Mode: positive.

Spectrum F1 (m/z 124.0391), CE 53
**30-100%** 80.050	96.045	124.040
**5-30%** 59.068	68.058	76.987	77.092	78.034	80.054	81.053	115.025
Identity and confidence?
Tentatively nicotinic acid, O=C(O)c1cccnc1 (C6H5NO2, [M+H]+). The spectrum may be mixed. Eluted at 24.0 min.

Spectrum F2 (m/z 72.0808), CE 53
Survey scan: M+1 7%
**30-100%** 72.081 [C4H10N+ precursor]
**5-30%** 55.055 [C4H7+ (NH3 lost)]	57.058
**0-5%** 50.118	51.178	53.596	67.304
Which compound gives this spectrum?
Ion C4H10N+, likely [M+H]+ of C4H9N; structure open. A better scan would help confirm this. Eluted at 24.2 min.
Candidates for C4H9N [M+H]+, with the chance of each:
Pyrrolidine, C1CCNC1 (28%)
something else (72%)

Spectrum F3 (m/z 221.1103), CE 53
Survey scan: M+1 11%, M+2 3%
**30-100%** 71.991 [C2H2NS+]	221.111 [C12H17N2S+ precursor]
**5-30%** 62.006 [CH4NS+]	75.100
Best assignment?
Tentatively Xylazine, Cc1cccc(C)c1NC1=NCCCS1 (C12H16N2S, [M+H]+). Likely class: Benzene and substituted derivatives. Eluted at 24.2 min.
Candidates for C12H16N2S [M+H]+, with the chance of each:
Xylazine, Cc1cccc(C)c1NC1=NCCCS1 (63%)
N-(1-phenylethyl)-5,6-dihydro-4H-1,3-thiazin-2-amine, CC(NC1=NCCCS1)c1ccccc1 (4%)
something else (33%)

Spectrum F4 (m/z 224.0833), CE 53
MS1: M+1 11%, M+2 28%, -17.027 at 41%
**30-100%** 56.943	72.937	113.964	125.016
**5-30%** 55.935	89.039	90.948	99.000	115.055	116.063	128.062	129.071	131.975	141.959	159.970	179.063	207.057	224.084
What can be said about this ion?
The ion is C12H15ClNO+. Much of the strong signal is not assigned to this ion. Eluted at 24.1 min.

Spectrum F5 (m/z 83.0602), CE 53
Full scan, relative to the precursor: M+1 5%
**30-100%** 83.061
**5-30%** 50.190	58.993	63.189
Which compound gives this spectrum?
The ion is C4H7N2+. A better scan would help confirm this. Eluted at 24.0 min.

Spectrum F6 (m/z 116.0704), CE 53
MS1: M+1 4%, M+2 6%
**30-100%** 70.065 [C4H8N+ (CH2O2 lost)]
**5-30%** 71.013 [C3H3O2+ (C2H7N lost)]	88.040 [C3H6NO2+ (C2H4 lost)]	116.071 [C5H10NO2+ precursor]
**0-5%** 57.901	58.007	66.022	80.079
What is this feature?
Tentatively Proline, O=C(O)C1CCCN1 (C5H9NO2, [M+H]+). Eluted at 24.0 min.
Candidates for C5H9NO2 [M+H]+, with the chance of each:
Proline, O=C(O)C1CCCN1 (58%)
something else (42%)

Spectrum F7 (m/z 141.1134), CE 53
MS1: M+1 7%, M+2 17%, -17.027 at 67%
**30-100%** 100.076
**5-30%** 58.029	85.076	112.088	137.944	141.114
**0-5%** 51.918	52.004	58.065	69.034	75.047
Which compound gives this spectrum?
The ion is C6H13N4+. Much of the strong signal is not assigned to this ion. Eluted at 24.2 min.

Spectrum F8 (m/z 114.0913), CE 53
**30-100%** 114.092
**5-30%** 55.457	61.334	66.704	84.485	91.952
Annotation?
The ion is C6H12NO+. A better scan would help confirm this. The spectrum may be mixed. Eluted at 24.2 min.

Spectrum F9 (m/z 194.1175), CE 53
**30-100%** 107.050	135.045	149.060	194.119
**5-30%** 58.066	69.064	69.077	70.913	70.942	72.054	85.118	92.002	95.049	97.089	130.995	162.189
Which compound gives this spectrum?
Losses from the precursor: C2H7N to 149.060, C3H9N to 135.045. Formula: undetermined. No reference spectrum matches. Eluted at 24.1 min.

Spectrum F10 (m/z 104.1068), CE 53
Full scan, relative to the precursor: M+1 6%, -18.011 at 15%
**30-100%** 60.081 [C3H10N+ (C2H4O lost)]	104.107 [C5H14NO+ precursor]
**5-30%** 58.066 [C3H8N+ (C2H6O lost)]
**0-5%** 59.073	81.071
Which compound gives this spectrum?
Tentatively Choline, C[N+](C)(C)CCO (C5H14NO, [M]+). Eluted at 24.1 min.
Candidates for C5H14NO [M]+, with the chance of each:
Choline, C[N+](C)(C)CCO (67%)
something else (33%)

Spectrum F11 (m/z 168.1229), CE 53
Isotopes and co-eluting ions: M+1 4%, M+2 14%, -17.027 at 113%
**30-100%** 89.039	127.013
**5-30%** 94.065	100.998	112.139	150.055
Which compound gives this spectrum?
Best ion formula, uncertain: C6H18NO4+. Much of the strong signal is not assigned to this ion. Eluted at 24.1 min.

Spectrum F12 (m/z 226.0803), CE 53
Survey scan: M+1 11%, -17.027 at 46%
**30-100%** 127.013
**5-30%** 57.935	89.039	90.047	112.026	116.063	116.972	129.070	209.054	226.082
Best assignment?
The ion is C12H15ClNO+. The selected precursor is its M+2 isotope peak. Eluted at 24.2 min.

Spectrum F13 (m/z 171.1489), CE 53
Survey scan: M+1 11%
**30-100%** 55.055 [C4H7+]	72.045 [C3H6NO+ (C6H13N lost)]
**5-30%** 57.070 [C4H9+]	83.085 [C6H11+ (C3H8N2O lost)]	89.071 [C3H9N2O+ (C6H10 lost)]	171.150 [C9H19N2O+ precursor]
What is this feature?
Tentatively 3-Cyclohexyl-1,1-dimethylurea, CN(C)C(=O)NC1CCCCC1 (C9H18N2O, [M+H]+). Eluted at 24.2 min.
Candidates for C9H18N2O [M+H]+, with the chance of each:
3-Cyclohexyl-1,1-dimethylurea, CN(C)C(=O)NC1CCCCC1 (52%)
something else (48%)

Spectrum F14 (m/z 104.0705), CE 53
**30-100%** 58.066 [C3H8N+ (CH2O2 lost)]	60.081 [C3H10N+ (CO2 lost)]
**5-30%** 59.074
**0-5%** 81.945
What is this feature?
Ion C4H10NO2+, likely [M+H]+ of C4H9NO2; structure open. The spectrum may be mixed. Eluted at 24.1 min.

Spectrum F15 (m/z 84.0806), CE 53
**30-100%** 56.050 [C3H6N+ (C2H4 lost)]	84.081 [C5H10N+ precursor]
**5-30%** 71.053
What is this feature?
The ion is C5H10N+. A better scan would help confirm this. The spectrum may be mixed. Eluted at 23.9 min.
Candidates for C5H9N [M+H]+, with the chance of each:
Pentanenitrile, CCCCC#N (14%)
2-Methylbutyronitrile, CCC(C)C#N (5%)
something else (81%)

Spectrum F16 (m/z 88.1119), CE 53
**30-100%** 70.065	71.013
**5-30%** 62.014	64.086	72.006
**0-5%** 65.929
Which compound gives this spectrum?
The ion is C5H14N+. The spectrum may be mixed. Eluted at 24.0 min.

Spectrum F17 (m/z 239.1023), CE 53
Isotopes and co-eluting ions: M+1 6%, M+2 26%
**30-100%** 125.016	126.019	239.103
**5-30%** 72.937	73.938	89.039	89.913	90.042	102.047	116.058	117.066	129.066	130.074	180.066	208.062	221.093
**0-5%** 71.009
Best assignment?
The ion is C13H17ClNO+. The selected precursor is its M+1 isotope peak. Eluted at 24.2 min.

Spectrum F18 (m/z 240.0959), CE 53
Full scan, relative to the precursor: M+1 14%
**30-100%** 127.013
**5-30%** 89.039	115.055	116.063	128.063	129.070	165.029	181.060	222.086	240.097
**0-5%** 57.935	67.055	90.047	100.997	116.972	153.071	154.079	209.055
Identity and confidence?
The ion is C13H17ClNO+. The selected precursor is its M+2 isotope peak. Eluted at 24.1 min.

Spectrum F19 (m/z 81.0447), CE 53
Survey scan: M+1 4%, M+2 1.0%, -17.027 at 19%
**30-100%** 54.034 [C3H4N+ (HCN lost)]	81.045 [C4H5N2+ precursor]
**5-30%** 53.998
**0-5%** 51.277	64.298
Annotation?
Ion C4H5N2+, likely [M+H]+ of C4H4N2; structure open. Eluted at 24.0 min.
Candidates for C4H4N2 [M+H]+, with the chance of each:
Pyrimidine, c1cncnc1 (29%)
Pyridazine, c1ccnnc1 (7%)
Pyrazine, c1cnccn1 (7%)
something else (57%)

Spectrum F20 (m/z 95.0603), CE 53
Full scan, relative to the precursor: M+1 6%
**30-100%** 54.034 [C3H4N+ (C2H3N lost)]
**5-30%** 95.061 [C5H7N2+ precursor]
**0-5%** 52.344	53.948	66.854	86.289
What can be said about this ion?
The ion is C5H7N2+. Eluted at 23.9 min.

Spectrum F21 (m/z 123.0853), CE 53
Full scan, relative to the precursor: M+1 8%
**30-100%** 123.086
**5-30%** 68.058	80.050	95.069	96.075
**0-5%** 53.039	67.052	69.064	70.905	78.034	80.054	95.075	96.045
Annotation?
Losses from the precursor: HCN to 96.075. Formula: undetermined. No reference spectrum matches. Eluted at 24.2 min.

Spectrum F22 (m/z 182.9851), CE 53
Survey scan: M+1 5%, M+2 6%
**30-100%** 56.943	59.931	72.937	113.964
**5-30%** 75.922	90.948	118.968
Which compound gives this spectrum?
Likely inorganic or metal-containing ion. Eluted at 24.3 min.

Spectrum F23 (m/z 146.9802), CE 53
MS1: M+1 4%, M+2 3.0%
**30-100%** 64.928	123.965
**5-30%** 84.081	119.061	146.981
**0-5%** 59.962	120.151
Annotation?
Likely inorganic or metal-containing ion. Eluted at 24.2 min.

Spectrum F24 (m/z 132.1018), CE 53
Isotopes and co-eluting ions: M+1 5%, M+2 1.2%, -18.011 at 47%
**30-100%** 86.097 [C5H12N+ (CH2O2 lost)]
**5-30%** 52.765	55.503	62.453	63.808	86.060 [C4H8NO+ (C2H6O lost)]	110.011
What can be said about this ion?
Ion C6H14NO2+, likely [M+H]+ of C6H13NO2; structure open. Likely class: Carboxylic acids and derivatives. Eluted at 24.1 min.
Candidates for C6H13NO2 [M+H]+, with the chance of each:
Leucine, CC(C)CC(N)C(=O)O (27%)
Isoleucine, CCC(C)C(N)C(=O)O (5%)
something else (68%)

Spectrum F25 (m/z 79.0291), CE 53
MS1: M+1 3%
**30-100%** 52.019 [C3H2N+ (HCN lost)]
**5-30%** 68.261	72.730
Annotation?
The ion is C4H3N2+. A better scan would help confirm this. Eluted at 24.1 min.

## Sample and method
Organism: Rattus norvegicus
Acquired on: Thermo Q Exactive Orbitrap
Time: 3 weeks treatment
Health: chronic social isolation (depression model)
Material: serum
Treatment: vehicle (saline)
Sample: group: Chronic social isolation; chromatography: HILIC; SeQuant ZIC-HILIC (150 x 2.1mm,5um)
Title: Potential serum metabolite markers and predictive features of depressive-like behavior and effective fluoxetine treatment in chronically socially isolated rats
